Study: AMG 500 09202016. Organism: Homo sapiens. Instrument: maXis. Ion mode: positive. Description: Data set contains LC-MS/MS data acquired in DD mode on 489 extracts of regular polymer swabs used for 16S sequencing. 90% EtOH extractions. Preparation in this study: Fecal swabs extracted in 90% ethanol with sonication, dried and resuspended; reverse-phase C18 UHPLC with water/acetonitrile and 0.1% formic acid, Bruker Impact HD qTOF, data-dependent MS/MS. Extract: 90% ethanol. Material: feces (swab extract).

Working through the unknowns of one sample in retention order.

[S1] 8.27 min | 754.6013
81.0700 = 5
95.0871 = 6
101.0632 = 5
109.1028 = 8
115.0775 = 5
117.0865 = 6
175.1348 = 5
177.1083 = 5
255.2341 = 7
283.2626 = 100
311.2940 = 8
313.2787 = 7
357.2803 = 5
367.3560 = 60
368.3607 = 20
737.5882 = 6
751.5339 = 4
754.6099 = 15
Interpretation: Ion formula probably C47H80NO6+. A better scan would help confirm this.
Peaks: 367.3560: C24H47O2+ | 311.2940: C20H39O2+ | 283.2626: C18H35O2+ | 81.0700: C6H9+

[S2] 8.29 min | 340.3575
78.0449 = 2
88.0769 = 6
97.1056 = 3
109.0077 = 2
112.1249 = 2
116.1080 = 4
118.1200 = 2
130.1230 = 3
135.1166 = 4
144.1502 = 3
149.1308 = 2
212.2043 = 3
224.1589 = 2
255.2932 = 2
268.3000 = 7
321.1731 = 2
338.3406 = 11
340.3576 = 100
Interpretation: Ion formula probably C22H46NO+.

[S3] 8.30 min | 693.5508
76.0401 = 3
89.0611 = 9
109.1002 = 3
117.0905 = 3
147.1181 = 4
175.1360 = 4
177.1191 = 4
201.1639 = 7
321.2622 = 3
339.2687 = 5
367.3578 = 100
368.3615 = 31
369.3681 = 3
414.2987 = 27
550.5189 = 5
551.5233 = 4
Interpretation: [M+H]+ of C38H76O10; a weak lead is CCCCCCCCCCCCCCCCCCCCCC(=O)OCCOCCOCCOCCOCCOCCOCCOCCO or something close to it. A better scan would help confirm this.
Peaks: 367.3578: C24H47O2+ | 339.2687: C24H35O+ | 201.1639: C15H21+
Chance of each structure for C38H76O10 [M+H]+: CCCCCCCCCCCCCCCCCCCCCC(=O)OCCOCCOCCOCCOCCOCCOCCOCCO: 61% | something else: 39%

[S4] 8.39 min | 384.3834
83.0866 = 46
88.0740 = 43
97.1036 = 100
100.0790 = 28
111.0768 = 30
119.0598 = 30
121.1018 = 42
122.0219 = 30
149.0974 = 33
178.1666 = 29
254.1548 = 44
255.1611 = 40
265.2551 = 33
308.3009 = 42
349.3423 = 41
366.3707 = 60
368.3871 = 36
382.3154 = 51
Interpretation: Ion formula probably C24H50NO2+. Some main peaks are unassigned, so the spectrum may be mixed.

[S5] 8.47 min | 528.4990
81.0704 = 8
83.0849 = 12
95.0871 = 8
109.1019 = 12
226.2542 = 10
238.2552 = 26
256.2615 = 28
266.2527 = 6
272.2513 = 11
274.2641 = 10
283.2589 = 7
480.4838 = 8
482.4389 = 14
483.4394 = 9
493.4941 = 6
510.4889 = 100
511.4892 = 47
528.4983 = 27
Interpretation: Likely the lipid Cer 32:0;O3 (C32H65NO4, [M+H]+).

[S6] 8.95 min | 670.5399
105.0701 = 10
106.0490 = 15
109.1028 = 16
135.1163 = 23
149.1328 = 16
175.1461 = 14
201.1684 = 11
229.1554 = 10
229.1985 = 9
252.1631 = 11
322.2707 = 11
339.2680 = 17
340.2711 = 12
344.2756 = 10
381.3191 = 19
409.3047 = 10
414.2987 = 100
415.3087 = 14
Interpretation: Ion formula probably C42H72NO5+.
Peaks: 415.3087: C26H41NO3+• | 414.2987: C26H40NO3+ | 339.2680: C24H35O+ | 149.1328: C11H17+ | 135.1163: C10H15+ | 106.0490: C3H8NO3+ | 105.0701: C8H9+

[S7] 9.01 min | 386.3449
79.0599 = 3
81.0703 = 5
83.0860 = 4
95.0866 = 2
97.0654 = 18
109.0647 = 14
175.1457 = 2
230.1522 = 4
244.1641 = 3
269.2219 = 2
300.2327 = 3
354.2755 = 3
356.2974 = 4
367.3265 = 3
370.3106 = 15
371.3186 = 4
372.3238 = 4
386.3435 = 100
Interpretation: Small ions: 109.0647 C7H9O+, 83.0860 C6H11+, 81.0703 C6H9+. Formula: undetermined. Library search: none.

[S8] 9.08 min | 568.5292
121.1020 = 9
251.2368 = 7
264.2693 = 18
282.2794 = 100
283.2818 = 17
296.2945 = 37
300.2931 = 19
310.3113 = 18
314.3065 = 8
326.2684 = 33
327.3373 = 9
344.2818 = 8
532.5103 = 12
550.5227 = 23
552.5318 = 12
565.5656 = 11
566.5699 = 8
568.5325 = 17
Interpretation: C35H70NO4+; most likely C35H69NO4 as [M+H]+. No structure assigned.
Peaks: 568.5325: C35H70NO4+ (precursor) | 532.5103: C35H66NO2+ | 326.2684: C19H36NO3+ | 310.3113: C20H40NO+ | 296.2945: C19H38NO+ | 282.2794: C18H36NO+ | 264.2693: C18H34N+ | 251.2368: C17H31O+ | 121.1020: C9H13+

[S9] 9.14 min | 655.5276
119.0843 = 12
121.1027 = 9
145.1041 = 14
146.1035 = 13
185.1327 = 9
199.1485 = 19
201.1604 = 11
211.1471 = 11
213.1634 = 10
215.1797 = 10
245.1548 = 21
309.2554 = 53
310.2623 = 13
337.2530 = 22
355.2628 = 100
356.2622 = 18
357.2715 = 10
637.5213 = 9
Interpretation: Ion formula probably C42H71O5+. A better scan would help confirm this.
Peaks: 355.2628: C24H35O2+ | 337.2530: C24H33O+ | 215.1797: C16H23+ | 213.1634: C16H21+ | 211.1471: C16H19+ | 199.1485: C15H19+ | 185.1327: C14H17+

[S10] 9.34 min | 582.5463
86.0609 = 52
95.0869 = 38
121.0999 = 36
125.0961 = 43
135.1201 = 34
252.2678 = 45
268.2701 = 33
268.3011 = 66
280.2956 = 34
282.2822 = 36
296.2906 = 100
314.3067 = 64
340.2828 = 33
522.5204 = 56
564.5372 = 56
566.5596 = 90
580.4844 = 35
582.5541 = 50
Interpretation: Ion formula probably C36H72NO4+. Some main peaks are unassigned, so the spectrum may be mixed.

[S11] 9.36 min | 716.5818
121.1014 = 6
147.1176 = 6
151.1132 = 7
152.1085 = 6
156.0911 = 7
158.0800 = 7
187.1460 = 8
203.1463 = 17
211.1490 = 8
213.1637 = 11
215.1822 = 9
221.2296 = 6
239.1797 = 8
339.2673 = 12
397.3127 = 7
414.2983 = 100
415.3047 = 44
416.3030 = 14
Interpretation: Ion formula probably C44H78NO6+.
Peaks: 339.2673: C24H35O+ | 239.1797: C18H23+ | 213.1637: C16H21+ | 211.1490: C16H19+ | 147.1176: C11H15+ | 121.1014: C9H13+

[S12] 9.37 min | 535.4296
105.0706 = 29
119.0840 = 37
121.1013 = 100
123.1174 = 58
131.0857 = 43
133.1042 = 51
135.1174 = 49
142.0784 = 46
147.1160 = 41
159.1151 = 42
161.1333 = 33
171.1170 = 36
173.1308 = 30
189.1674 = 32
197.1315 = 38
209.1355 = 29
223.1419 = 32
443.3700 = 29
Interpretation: Ion formula probably C40H55+.

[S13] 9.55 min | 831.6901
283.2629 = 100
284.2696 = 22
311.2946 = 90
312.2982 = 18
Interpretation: Ion formula probably C48H95O10+. This ion alone may not settle the call.
Peaks: 311.2946: C20H39O2+ | 283.2629: C18H35O2+

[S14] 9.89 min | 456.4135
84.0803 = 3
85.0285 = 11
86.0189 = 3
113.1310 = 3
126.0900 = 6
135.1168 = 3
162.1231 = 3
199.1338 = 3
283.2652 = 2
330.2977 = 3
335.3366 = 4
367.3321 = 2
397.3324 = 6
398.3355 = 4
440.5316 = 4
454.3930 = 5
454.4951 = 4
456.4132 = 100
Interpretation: Small ions: 162.1231 C6H16N3O2+, 135.1168 C10H15+, 85.0285 C4H5O2+, 84.0803 C5H10N+. Formula: undetermined. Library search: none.

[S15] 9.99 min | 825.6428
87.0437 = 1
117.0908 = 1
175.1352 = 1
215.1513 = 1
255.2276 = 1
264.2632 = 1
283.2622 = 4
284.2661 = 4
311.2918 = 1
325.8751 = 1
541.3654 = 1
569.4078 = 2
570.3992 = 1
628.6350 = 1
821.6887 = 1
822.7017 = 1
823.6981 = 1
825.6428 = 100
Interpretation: Small ions: 117.0908 C6H13O2+, 87.0437 C4H7O2+. Formula: undetermined. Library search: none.

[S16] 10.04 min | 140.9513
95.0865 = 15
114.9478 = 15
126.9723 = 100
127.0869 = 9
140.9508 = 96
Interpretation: Reads as inorganic or metal-containing ion.

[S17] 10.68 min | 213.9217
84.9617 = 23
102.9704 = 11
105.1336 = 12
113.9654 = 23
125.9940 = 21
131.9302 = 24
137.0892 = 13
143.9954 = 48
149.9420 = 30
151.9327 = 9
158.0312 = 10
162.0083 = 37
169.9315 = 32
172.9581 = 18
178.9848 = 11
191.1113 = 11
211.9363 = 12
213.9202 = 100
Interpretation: Reads as inorganic or metal-containing ion.

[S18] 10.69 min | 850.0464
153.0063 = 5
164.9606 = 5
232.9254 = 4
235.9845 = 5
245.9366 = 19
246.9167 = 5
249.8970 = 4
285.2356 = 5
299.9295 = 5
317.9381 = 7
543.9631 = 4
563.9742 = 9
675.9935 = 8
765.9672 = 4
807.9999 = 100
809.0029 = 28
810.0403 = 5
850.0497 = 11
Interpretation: Ion formula probably C36H25KN7O10S3+.
Peaks: 850.0497: C36H25KN7O10S3+ (precursor) | 810.0403: C35H25KN5O10S3+ | 807.9999: C33H19KN7O10S3+ | 245.9366: C3H4NO8S2+ | 164.9606: C2HN2O5S+ | 153.0063: C4H6KN2O2+

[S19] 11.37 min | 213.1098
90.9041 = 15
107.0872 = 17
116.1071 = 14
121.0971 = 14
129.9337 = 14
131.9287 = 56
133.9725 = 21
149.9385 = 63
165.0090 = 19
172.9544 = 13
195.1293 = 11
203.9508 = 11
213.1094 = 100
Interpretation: Small ions: 121.0971 C4H13N2O2+. Formula: undetermined. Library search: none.

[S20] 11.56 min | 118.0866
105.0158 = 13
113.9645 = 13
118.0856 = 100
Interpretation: Ion formula probably C5H12NO2+.

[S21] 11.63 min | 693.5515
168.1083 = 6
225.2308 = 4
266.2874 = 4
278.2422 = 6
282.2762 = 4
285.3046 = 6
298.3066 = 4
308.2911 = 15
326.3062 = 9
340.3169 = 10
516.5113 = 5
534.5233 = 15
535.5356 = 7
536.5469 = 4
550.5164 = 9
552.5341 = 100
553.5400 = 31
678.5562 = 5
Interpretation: C37H78N2O7P+; most likely C37H77N2O7P as [M+H]+. No structure assigned. A better scan would help confirm this.
Peaks: 552.5341: C35H70NO3+ | 534.5233: C35H68NO2+ | 326.3062: C20H40NO2+

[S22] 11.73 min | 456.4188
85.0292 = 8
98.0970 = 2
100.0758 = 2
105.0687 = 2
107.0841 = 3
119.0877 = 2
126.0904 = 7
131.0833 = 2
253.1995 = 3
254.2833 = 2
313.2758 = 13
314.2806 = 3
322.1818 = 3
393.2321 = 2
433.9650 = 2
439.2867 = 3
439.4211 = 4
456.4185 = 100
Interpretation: Small ions: 100.0758 C5H10NO+, 98.0970 C6H12N+. Formula: undetermined. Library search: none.

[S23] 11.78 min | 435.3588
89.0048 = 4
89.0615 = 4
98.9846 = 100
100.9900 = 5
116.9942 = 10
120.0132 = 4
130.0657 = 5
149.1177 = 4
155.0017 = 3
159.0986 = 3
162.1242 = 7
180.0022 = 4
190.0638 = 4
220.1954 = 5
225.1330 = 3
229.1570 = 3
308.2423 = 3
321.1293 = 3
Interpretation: [M+H]+ of C24H51O4P; a weak lead is Tris(2-ethylhexyl)phosphate, CCCCC(CC)COP(=O)(OCC(CC)CCCC)OCC(CC)CCCC or something close to it. A better scan would help confirm this.
Peaks: 98.9846: H4O4P+
Chance of each structure for C24H51O4P [M+H]+: Tris(2-ethylhexyl)phosphate, CCCCC(CC)COP(=O)(OCC(CC)CCCC)OCC(CC)CCCC: 32% | didodecyl hydrogen phosphate, CCCCCCCCCCCCOP(=O)(O)OCCCCCCCCCCCC: 4% | trioctyl phosphate, CCCCCCCCOP(=O)(OCCCCCCCC)OCCCCCCCC: 3% | something else: 61%

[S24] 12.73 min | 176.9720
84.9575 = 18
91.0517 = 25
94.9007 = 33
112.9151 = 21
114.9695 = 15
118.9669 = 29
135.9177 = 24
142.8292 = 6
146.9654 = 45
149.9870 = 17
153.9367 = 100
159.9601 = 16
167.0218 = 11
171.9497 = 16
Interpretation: Reads as inorganic or metal-containing ion.
